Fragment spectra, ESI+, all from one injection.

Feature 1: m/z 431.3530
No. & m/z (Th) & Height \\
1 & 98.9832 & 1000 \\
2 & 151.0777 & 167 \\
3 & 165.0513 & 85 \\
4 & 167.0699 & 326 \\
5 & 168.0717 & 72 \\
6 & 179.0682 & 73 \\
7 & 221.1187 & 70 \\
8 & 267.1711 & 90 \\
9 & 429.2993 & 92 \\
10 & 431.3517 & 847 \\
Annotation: Tentative composition C28H47O3+. A better scan would help confirm this. Eluted at 9.2 min.

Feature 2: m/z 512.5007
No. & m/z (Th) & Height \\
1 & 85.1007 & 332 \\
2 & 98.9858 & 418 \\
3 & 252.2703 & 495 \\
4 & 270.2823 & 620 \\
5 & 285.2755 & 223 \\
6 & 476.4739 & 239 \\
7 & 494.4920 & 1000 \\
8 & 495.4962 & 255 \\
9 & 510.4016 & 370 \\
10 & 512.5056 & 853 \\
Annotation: Tentative composition C32H66NO3+. Eluted at 9.4 min.

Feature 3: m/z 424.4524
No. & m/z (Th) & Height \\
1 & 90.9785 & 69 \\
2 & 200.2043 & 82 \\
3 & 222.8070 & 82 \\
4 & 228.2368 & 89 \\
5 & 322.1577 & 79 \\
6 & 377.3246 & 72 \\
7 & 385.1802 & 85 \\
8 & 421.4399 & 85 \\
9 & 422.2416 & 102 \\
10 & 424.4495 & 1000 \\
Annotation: Tentative composition C28H58NO+. A better scan would help confirm this. Eluted at 9.9 min.

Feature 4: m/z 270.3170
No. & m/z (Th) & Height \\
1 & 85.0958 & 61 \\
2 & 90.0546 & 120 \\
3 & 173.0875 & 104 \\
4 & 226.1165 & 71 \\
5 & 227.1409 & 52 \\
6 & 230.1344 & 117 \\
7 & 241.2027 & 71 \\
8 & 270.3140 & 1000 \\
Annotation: The ion is C18H40N+. A better scan would help confirm this. Eluted at 9.3 min.

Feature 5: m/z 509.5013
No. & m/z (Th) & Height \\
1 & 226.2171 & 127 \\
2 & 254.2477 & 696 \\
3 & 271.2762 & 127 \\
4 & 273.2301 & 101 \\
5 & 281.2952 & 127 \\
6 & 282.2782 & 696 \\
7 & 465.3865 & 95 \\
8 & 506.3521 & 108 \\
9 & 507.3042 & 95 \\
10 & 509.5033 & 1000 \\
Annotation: Tentative composition C32H65N2O2+. A better scan would help confirm this. Eluted at 9.7 min.
Structure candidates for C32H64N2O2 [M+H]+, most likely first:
N-[2-(tetradecanoylamino)ethyl]hexadecanamide, CCCCCCCCCCCCCCCC(=O)NCCNC(=O)CCCCCCCCCCCCC: 0.11
N-[4-(tetradecanoylamino)butyl]tetradecanamide, CCCCCCCCCCCCCC(=O)NCCCCNC(=O)CCCCCCCCCCCCC: 0.03
not listed: 0.86
Assigned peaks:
m/z 509.5033 C32H65N2O2+ precursor
m/z 282.2782 C18H36NO+
m/z 281.2952 C18H37N2+
m/z 254.2477 C16H32NO+
m/z 226.2171 C14H28NO+

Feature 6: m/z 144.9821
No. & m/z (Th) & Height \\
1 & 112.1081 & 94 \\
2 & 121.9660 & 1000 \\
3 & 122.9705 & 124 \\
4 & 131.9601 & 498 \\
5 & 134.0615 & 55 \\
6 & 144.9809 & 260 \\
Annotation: Tentative composition C5H2N2NaS+. A better scan would help confirm this. Much of the strong signal is not assigned to this ion. Eluted at 9.8 min.

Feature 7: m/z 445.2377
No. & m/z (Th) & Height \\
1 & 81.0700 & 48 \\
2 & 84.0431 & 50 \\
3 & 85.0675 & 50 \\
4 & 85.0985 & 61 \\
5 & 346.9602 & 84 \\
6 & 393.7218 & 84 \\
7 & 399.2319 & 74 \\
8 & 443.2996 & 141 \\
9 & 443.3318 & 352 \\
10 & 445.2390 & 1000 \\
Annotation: Neutral losses: CH2O2 to 399.2319. Fragments with one fitting formula: 81.0700 C6H9+. Formula: undetermined. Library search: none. Eluted at 9.6 min.

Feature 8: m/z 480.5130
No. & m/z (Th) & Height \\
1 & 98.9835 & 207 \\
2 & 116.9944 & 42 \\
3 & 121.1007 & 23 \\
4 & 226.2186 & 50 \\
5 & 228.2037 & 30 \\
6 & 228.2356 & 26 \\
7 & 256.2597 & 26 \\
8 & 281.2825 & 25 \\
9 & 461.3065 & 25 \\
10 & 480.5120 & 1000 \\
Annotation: Tentative composition C32H66NO+. A better scan would help confirm this. Eluted at 9.4 min.

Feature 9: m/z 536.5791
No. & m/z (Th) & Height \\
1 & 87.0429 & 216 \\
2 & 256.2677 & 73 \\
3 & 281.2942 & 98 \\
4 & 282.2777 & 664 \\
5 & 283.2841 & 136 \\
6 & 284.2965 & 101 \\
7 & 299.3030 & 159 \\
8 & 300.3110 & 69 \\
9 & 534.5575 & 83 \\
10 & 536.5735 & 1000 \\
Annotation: Tentative composition C36H74NO+. A better scan would help confirm this. Eluted at 9.3 min.

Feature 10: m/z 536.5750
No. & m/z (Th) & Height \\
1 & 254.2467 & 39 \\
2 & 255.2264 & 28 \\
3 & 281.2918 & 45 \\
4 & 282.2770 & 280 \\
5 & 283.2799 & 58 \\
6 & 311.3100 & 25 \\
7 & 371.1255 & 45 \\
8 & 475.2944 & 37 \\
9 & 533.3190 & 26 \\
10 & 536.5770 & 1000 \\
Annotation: Tentative composition C36H74NO+. A better scan would help confirm this. Eluted at 9.4 min.
Structure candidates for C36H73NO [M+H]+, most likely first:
N-octadecyloctadecan-1-imine oxide, CCCCCCCCCCCCCCCCCC=[N+]([O-])CCCCCCCCCCCCCCCCCC: 0.09
N-octadecyloctadecanamide, CCCCCCCCCCCCCCCCCCNC(=O)CCCCCCCCCCCCCCCCC: 0.05
16-methyl-N-(16-methylheptadecyl)heptadecanamide, CC(C)CCCCCCCCCCCCCCCNC(=O)CCCCCCCCCCCCCCC(C)C: 0.03
not listed: 0.83
Assigned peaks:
m/z 536.5770 C36H74NO+ precursor
m/z 282.2770 C18H36NO+
m/z 254.2467 C16H32NO+

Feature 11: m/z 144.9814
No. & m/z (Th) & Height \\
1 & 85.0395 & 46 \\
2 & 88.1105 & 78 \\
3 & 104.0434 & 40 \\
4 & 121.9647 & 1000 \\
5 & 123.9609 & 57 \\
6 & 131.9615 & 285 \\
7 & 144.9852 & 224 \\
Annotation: Reads as inorganic or metal-containing ion. Eluted at 9.9 min.

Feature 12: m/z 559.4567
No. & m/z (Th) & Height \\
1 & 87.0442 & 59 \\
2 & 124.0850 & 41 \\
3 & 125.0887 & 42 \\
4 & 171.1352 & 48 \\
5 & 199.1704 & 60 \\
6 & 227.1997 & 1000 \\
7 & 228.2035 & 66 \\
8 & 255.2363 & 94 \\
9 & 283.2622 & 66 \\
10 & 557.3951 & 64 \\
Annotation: Likely formula C32H62O7 ([M+H]+, ion C32H63O7+). A better scan would help confirm this. Eluted at 9.2 min.
Structure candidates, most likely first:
CCCCCCCCCCCC(=O)OCCOCCOCCOCCOC(=O)CCCCCCCCCCC as [M+H]+: 0.45
CCCCCCCCCCCC(=O)OCCOCCOCCOCCOCCOCCOCCCCCCCC as [M+H-H2O]+: 0.07
not listed: 0.48
Assigned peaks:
m/z 283.2622 C18H35O2+
m/z 227.1997 C14H27O2+
m/z 87.0442 C4H7O2+

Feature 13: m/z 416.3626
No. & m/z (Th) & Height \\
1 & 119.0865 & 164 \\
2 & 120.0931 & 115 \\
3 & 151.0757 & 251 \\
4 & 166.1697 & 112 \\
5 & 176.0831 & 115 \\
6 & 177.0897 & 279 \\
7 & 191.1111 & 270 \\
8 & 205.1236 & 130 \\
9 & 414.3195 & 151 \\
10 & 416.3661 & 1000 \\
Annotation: Fragments with one fitting formula: 151.0757 C9H11O2+. Formula: undetermined. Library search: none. Eluted at 9.4 min.

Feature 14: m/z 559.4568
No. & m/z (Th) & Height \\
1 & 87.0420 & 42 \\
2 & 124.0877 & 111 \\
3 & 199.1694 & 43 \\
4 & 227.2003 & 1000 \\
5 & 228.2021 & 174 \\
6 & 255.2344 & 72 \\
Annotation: Tentatively CCCCCCCCCCCC(=O)OCCOCCOCCOCCOC(=O)CCCCCCCCCCC or a related isomer (C32H62O7, [M+H]+). Eluted at 9.2 min.
Structure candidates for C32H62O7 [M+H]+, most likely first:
CCCCCCCCCCCC(=O)OCCOCCOCCOCCOC(=O)CCCCCCCCCCC: 0.67
not listed: 0.33
Assigned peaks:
m/z 227.2003 C14H27O2+
m/z 199.1694 C12H23O2+

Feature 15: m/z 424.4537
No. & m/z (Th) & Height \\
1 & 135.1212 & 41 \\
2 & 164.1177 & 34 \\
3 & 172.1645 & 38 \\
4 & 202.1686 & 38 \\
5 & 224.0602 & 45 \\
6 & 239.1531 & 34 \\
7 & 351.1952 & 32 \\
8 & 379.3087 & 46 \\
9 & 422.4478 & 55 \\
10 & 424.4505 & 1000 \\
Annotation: Tentative composition C28H58NO+. A better scan would help confirm this. Eluted at 9.9 min.

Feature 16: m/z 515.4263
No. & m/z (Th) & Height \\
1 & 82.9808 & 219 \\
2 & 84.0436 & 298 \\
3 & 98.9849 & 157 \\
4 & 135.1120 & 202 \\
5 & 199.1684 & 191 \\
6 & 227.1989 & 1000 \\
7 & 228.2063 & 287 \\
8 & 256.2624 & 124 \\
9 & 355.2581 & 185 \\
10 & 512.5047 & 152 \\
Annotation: Fragments with one fitting formula: 135.1120 C5H15N2O2+, 84.0436 C4H6NO+. Formula: undetermined. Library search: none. Eluted at 9.3 min.

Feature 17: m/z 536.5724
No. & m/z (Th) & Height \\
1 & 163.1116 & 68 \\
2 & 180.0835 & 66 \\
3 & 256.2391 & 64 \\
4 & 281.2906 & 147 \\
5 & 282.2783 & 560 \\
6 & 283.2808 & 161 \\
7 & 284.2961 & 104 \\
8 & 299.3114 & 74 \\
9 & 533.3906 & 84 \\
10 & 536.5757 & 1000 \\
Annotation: Tentative composition C36H74NO+. A better scan would help confirm this. Eluted at 9.2 min.

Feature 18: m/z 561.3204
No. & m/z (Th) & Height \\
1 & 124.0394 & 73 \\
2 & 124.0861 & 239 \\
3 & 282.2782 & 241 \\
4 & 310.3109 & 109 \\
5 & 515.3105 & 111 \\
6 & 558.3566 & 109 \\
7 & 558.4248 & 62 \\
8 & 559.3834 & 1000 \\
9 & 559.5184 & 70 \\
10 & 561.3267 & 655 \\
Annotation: Fragments with one fitting formula: 124.0861 C6H10N3+, 124.0394 C6H6NO2+. Formula: undetermined. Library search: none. Eluted at 9.6 min.

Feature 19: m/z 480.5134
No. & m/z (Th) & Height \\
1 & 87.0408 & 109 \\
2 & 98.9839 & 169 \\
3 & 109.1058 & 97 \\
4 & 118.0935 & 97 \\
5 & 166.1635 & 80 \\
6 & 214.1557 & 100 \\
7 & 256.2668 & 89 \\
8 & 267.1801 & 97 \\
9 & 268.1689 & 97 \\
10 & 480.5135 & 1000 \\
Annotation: Tentative composition C32H66NO+. A better scan would help confirm this. Eluted at 9.3 min.

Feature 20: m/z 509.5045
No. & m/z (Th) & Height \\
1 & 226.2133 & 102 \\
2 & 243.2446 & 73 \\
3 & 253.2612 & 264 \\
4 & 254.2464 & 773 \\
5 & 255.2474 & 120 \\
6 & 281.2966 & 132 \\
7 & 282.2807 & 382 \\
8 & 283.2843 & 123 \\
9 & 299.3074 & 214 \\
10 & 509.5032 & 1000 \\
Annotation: Tentative composition C32H65N2O2+. A better scan would help confirm this. Eluted at 9.7 min.

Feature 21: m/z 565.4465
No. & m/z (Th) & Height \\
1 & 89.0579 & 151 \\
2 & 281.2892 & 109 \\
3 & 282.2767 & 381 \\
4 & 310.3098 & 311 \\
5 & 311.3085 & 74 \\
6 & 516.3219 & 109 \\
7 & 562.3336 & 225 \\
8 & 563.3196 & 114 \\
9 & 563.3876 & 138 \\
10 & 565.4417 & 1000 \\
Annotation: Tentative composition C32H62NaO6+. This ion alone may not settle the call. Eluted at 9.7 min.

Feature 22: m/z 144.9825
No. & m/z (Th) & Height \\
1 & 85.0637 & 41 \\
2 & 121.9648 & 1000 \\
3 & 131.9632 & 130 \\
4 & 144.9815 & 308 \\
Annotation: Tentative composition C5H2N2NaS+. A better scan would help confirm this. Much of the strong signal is not assigned to this ion. Eluted at 9.8 min.

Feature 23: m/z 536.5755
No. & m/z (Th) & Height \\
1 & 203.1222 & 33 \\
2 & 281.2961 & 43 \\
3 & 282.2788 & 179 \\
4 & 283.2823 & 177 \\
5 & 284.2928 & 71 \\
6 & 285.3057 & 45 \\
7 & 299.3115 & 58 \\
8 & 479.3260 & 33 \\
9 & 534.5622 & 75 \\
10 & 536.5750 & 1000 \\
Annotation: Tentative composition C36H74NO+. Eluted at 9.5 min.

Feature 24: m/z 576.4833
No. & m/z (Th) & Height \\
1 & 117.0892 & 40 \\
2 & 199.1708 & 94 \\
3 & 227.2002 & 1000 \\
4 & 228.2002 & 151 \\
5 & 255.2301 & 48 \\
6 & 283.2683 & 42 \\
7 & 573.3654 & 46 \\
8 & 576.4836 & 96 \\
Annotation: Tentative composition C32H66NO7+. This ion alone may not settle the call. Eluted at 9.2 min.
Assigned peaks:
m/z 576.4836 C32H66NO7+ precursor
m/z 255.2301 C16H31O2+
m/z 227.2002 C14H27O2+

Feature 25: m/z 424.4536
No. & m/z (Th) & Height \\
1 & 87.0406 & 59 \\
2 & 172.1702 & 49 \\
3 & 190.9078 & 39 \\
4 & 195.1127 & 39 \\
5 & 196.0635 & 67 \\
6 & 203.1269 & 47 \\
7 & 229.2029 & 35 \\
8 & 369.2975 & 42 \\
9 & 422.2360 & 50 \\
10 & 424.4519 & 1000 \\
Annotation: Tentative composition C28H58NO+. A better scan would help confirm this. Eluted at 9.9 min.

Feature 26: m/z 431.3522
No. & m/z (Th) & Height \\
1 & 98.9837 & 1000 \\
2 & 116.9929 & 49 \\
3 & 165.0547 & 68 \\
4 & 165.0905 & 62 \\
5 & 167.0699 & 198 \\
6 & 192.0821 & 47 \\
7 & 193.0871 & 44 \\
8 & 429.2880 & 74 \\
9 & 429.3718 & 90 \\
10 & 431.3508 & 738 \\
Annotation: Tentative composition C28H47O3+. A better scan would help confirm this. Much of the strong signal is not assigned to this ion. Eluted at 9.1 min.

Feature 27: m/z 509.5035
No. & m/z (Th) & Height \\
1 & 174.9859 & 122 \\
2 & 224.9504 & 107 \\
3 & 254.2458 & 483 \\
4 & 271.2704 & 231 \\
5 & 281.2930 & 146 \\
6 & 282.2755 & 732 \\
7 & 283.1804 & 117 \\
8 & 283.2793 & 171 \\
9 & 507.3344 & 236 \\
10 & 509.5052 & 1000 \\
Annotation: Tentative composition C32H65N2O2+. A better scan would help confirm this. Much of the strong signal is not assigned to this ion. Eluted at 9.6 min.

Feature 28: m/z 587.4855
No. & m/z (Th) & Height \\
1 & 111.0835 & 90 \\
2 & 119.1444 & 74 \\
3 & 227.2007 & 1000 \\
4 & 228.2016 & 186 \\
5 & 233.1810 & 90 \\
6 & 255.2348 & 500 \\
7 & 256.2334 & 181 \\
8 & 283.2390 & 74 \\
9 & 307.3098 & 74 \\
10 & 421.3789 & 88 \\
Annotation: Tentative composition C34H67O7+. A better scan would help confirm this. Eluted at 9.6 min.
Assigned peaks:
m/z 227.2007 C14H27O2+

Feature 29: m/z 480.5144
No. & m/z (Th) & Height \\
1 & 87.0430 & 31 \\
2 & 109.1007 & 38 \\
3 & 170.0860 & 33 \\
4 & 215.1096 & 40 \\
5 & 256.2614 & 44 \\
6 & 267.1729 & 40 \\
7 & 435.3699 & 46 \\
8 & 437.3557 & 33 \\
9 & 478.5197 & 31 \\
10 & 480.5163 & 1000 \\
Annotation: Tentative composition C32H66NO+. A better scan would help confirm this. Eluted at 9.4 min.

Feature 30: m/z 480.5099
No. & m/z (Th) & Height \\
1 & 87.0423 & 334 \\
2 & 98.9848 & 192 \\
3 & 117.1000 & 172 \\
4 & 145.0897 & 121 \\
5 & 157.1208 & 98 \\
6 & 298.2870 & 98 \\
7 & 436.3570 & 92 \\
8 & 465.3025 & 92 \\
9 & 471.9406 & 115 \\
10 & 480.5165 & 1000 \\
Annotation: Reads as inorganic or metal-containing ion. A better scan would help confirm this. Eluted at 9.3 min.

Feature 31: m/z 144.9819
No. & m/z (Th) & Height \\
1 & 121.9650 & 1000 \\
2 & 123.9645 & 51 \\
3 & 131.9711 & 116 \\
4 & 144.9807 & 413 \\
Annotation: Tentative composition C2H7ClO3P+. A better scan would help confirm this. Much of the strong signal is not assigned to this ion. Eluted at 9.8 min.

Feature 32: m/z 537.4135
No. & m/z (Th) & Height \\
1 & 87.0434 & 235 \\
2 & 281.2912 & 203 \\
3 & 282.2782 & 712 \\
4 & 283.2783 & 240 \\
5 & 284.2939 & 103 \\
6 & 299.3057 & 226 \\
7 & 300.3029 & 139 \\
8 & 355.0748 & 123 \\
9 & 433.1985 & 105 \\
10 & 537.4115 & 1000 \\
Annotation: Tentative composition C30H58NaO6+. This ion alone may not settle the call. Eluted at 9.2 min.

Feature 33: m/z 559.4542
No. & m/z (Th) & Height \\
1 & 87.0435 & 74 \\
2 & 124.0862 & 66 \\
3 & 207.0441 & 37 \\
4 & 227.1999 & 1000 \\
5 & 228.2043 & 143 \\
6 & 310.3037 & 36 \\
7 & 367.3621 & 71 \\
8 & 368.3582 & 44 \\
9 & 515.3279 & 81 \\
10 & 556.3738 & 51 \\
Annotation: Likely formula C32H62O7 ([M+H]+, ion C32H63O7+). A better scan would help confirm this. Eluted at 9.2 min.
Structure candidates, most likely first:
CCCCCCCCCCCC(=O)OCCOCCOCCOCCOC(=O)CCCCCCCCCCC as [M+H]+: 0.41
CCCCCCCCCCCC(=O)OCCOCCOCCOCCOCCOCCOCCCCCCCC as [M+H-H2O]+: 0.06
not listed: 0.53
Assigned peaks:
m/z 227.1999 C14H27O2+
m/z 87.0435 C4H7O2+

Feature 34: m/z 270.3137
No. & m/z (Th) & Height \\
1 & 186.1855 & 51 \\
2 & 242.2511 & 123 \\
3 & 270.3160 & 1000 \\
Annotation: Tentative composition C18H40N+. A better scan would help confirm this. Eluted at 9.8 min.

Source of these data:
Organism or sample type: Homo sapiens
Acquired on: maXis impact HD
Study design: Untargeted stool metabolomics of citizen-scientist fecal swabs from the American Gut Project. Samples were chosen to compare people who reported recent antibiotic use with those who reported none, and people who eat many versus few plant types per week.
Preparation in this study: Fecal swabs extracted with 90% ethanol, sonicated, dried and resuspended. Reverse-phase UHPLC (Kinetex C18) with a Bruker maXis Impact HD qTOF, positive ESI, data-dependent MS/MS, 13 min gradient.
Extract: 90% ethanol-water
Method: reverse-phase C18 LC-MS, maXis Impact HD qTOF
Material: stool (fecal swab)
Project: American Gut Phase 1 - Metabolomics
Tags: human, stool, fecal, metabolome
